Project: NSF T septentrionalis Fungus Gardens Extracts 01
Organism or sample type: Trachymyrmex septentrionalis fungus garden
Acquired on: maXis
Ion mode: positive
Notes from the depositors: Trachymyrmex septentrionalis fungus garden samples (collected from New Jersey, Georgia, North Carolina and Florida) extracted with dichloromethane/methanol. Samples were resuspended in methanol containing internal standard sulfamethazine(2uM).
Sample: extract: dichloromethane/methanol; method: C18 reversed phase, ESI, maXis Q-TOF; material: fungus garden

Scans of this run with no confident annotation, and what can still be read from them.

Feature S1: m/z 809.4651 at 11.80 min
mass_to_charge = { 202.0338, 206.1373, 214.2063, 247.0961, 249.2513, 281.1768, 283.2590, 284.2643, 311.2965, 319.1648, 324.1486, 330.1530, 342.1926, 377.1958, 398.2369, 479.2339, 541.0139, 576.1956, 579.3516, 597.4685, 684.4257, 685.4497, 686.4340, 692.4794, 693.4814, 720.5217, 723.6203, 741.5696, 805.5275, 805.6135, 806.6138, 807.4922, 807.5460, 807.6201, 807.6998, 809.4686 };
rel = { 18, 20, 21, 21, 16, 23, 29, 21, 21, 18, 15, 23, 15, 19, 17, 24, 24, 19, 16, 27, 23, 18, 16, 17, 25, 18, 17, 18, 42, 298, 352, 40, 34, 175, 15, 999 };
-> Best ion formula, uncertain: C41H70NaO14+. A better scan would help confirm this.

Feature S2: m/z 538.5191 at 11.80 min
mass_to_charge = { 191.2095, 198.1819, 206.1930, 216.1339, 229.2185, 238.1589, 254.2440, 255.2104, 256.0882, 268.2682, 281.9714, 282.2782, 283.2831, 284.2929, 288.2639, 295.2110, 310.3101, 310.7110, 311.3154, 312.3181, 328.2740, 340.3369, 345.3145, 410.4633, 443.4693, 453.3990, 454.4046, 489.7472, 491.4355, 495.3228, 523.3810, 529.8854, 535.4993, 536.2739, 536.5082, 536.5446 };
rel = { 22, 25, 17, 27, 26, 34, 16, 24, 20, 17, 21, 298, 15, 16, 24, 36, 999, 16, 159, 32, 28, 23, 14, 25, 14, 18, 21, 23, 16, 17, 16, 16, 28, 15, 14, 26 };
annotation = ["", "", "", "", "", "", "", "", "", "", "", "C18H36NO+", "", "", "", "", "C20H40NO+", "", "", "", "", "", "", "", "", "", "", "", "", "", "", "", "", "", "", ""]
-> A weak lead: Cer 34:1;O2, C34H67NO3, [M+H]+. A better scan would help confirm this.

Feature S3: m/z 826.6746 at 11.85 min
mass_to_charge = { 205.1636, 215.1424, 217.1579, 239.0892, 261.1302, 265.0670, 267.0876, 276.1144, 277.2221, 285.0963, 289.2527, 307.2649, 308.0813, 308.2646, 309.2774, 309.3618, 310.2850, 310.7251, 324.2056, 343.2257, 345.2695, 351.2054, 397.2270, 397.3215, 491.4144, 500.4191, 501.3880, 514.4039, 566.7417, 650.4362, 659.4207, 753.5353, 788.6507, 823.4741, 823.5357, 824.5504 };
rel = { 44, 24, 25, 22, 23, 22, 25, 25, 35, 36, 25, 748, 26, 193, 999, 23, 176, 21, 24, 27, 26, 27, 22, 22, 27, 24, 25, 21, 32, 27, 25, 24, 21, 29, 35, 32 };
annotation = ["", "", "", "", "", "", "", "", "", "", "", "", "", "", "C20H37O2+", "", "", "", "", "", "", "", "", "", "", "", "", "", "", "", "", "", "", "", "", ""]
-> Best ion formula, uncertain: C48H92NO9+. Another ion of the same compound would help confirm this.

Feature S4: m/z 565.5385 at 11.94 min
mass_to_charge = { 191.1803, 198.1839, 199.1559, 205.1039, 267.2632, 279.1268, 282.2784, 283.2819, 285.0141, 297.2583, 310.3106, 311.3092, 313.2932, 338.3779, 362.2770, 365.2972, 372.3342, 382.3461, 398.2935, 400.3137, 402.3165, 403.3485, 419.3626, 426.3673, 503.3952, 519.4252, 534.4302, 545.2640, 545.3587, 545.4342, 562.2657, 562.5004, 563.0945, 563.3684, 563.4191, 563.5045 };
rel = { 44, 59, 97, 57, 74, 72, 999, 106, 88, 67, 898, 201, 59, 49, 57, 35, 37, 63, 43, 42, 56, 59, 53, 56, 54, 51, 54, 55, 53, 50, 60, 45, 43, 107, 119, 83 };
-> Best ion formula, uncertain: C36H70NO3+. The selected precursor is its M+1 isotope peak.

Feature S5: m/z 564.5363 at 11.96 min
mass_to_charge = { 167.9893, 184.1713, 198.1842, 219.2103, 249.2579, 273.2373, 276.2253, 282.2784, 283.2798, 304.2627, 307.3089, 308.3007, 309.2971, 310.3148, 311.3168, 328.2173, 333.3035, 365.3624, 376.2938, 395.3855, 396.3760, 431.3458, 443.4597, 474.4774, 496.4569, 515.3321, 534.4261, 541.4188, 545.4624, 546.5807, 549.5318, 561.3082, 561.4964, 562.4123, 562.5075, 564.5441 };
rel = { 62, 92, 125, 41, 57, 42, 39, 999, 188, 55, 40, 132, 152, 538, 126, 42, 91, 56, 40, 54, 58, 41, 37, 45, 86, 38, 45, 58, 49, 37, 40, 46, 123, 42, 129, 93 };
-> Ion formula C36H70NO3+; adduct and structure open. A better scan would help confirm this.

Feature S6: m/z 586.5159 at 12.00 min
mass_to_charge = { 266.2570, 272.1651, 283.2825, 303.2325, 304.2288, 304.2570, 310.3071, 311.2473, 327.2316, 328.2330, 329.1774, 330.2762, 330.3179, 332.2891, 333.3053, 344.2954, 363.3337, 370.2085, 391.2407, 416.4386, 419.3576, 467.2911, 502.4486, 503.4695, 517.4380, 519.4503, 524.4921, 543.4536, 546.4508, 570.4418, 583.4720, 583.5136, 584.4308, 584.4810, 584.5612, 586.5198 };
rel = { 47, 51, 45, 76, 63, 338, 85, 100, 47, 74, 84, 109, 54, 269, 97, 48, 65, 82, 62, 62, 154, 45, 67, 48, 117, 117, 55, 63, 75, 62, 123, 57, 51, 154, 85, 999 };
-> Ion formula C36H69NNaO3+; adduct and structure open. Another ion of the same compound would help confirm this.

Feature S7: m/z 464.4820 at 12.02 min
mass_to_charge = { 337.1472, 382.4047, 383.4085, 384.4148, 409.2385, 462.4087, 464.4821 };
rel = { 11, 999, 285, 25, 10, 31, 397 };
annotation = ["", "C25H52NO+ (loss of C6H10)", "", "", "", "", "C31H62NO+ (precursor)"]
-> Ion C31H62NO+, likely [M+H]+ of C31H61NO; structure open.
Ranked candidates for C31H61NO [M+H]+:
- CCCCCCCCCCCCCCCCCCCCCCCCC(=O)NC1CCCCC1 (in silico): 0.10
- none of these: 0.90

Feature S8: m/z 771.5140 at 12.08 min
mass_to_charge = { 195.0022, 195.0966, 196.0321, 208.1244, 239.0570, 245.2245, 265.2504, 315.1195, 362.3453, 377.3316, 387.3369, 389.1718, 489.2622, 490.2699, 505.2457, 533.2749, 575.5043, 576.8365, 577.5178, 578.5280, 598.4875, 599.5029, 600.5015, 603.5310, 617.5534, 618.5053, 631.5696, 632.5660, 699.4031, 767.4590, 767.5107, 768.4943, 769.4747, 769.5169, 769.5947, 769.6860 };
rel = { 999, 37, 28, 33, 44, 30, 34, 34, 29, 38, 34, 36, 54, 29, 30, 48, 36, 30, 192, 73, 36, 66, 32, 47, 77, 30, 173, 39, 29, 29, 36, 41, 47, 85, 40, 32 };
annotation = ["C3H9NaO6P+", "", "", "", "", "", "", "", "", "", "", "", "C24H42O8P+", "", "", "", "", "", "", "", "", "", "", "C37H72NaO4+", "", "", "", "", "", "", "", "", "", "", "", ""]
-> Best ion formula, uncertain: C40H77NaO10P+.

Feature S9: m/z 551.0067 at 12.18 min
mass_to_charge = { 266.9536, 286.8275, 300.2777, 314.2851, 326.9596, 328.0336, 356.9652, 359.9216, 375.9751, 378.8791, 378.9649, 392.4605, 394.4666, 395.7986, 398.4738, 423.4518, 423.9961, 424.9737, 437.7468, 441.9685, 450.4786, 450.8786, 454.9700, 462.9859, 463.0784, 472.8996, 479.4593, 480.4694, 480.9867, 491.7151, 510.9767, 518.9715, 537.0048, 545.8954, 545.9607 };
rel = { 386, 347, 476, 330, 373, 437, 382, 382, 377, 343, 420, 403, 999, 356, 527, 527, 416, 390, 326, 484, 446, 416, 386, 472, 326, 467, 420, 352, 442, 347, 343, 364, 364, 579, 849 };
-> Likely inorganic or metal-containing ion.

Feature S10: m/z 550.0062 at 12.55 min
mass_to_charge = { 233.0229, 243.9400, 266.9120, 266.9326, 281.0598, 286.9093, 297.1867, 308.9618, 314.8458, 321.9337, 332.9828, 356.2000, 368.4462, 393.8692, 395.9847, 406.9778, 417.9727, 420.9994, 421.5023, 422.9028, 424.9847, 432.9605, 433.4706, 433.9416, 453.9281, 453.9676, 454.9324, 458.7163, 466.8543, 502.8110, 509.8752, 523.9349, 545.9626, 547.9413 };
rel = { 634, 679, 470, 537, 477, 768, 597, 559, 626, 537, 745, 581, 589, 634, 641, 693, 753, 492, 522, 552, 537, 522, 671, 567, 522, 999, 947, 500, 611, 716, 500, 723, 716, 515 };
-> Likely inorganic or metal-containing ion.
